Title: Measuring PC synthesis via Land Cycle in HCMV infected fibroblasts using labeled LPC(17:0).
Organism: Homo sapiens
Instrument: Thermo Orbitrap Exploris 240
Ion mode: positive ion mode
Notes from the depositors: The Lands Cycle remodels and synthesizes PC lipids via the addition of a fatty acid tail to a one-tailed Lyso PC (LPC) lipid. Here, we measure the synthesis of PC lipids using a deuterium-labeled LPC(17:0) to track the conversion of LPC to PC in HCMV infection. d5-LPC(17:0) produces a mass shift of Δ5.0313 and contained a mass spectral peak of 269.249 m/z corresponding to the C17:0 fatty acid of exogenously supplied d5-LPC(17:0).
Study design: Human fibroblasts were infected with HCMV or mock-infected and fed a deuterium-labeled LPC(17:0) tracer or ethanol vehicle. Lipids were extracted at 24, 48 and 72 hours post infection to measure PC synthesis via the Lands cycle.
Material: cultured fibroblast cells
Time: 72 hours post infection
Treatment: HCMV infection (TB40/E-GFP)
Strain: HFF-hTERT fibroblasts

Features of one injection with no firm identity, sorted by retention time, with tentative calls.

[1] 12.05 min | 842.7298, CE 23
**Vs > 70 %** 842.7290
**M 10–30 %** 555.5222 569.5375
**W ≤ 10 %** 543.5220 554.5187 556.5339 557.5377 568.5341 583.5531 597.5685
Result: Ion formula probably C54H97O6+. The selected precursor is its M+1 isotope peak. The spectrum may be mixed.

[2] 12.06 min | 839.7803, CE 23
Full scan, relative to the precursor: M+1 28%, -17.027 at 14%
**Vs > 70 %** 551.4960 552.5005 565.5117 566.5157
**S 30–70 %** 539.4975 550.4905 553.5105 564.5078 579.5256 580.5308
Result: Composition C51H103N2O6+; not identified further. This ion alone may not settle the call.

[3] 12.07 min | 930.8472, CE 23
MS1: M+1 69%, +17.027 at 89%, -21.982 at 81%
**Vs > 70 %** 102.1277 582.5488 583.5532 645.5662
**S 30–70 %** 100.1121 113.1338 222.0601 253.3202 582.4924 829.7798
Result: Ion formula probably C59H112NO6+.

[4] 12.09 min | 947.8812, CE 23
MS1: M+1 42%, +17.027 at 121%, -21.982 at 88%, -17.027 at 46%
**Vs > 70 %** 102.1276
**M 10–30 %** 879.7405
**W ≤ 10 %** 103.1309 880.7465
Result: Ion formula probably C60H116NO6+. The selected precursor is its M+1 isotope peak.

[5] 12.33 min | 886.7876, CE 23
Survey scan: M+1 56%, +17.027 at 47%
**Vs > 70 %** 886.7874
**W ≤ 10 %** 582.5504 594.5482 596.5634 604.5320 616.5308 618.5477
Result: Composition C56H104NO6+; not identified further. This scan alone may not settle the call.

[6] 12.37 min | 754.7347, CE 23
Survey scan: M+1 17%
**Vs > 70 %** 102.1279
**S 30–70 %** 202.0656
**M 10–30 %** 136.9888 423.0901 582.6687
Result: Ion formula probably C51H94NO2+. The selected precursor is its M+2 isotope peak.

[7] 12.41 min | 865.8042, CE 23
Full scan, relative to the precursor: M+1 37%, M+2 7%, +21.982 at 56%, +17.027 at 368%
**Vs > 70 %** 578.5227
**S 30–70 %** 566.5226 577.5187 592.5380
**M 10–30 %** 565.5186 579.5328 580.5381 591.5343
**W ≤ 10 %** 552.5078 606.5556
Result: Composition C54H106NO6+; not identified further. The selected precursor is its M+1 isotope peak.

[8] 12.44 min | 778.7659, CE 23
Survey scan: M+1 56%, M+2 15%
**Vs > 70 %** 778.7643 [C50H100NO4+ (precursor)]
**W ≤ 10 %** 184.0735 283.2632 [C18H35O2+] 311.2957 494.4927 [C32H64NO2+] 522.5240 [C34H68NO2+]
Result: Ion formula probably C50H100NO4+.

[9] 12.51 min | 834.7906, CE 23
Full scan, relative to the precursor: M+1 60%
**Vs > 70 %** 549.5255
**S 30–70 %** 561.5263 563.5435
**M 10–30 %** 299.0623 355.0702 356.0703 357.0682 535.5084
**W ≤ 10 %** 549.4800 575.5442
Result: Ion formula probably C53H104NO5+.

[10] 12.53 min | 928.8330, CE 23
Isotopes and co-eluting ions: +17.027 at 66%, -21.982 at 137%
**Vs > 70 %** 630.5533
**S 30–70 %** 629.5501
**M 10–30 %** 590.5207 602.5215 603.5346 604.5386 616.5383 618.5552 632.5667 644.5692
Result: Composition C59H110NO6+; not identified further.

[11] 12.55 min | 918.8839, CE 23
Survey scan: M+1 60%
**Vs > 70 %** 102.1276 [C6H16N+]
**W ≤ 10 %** 320.9842 327.2462 596.5623 605.5440 617.5541 618.5544 619.5581 632.5693
Result: Ion formula probably C59H116NO5+. This ion alone may not settle the call.

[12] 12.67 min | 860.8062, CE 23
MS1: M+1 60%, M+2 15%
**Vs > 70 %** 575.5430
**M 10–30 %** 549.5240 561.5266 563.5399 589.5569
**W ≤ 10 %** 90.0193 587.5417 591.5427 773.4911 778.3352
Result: Ion formula probably C55H106NO5+. This ion alone may not settle the call.

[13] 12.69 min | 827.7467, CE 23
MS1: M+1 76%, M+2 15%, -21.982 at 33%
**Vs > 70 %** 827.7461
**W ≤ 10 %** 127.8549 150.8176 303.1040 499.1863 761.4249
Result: Ion formula probably C52H100NaO5+. This ion alone may not settle the call.

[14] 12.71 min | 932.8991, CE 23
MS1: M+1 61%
**Vs > 70 %** 102.1276 [C6H16N+]
**W ≤ 10 %** 188.7724 193.0813 247.2179 298.9493 326.3038 685.8453 834.9006
Result: Ion formula probably C60H118NO5+. This ion alone may not settle the call.

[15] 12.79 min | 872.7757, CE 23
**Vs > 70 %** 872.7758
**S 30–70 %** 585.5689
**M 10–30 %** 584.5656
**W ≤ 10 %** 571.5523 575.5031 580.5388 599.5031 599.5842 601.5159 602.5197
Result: Composition C54H104NaO6+; not identified further. The selected precursor is its M+1 isotope peak. The spectrum may be mixed.
